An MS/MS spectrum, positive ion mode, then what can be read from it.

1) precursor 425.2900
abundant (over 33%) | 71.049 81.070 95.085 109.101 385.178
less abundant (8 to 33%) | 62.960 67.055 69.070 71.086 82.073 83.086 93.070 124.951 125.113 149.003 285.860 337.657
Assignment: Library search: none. No confident formula. Fragments with one fitting formula: 95.085 C7H11+, 81.070 C6H9+, 71.049 C4H7O+. tR 495 s.

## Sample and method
Source: Escherichia coli
Instrument: Q Exactive
Preparation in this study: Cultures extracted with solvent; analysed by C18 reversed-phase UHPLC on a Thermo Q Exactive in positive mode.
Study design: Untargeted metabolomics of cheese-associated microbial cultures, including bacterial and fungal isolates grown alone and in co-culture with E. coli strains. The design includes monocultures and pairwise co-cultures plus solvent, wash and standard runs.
Method: C18 RP-UHPLC positive, Q Exactive
Data set: cheese cultures - Jan 2018
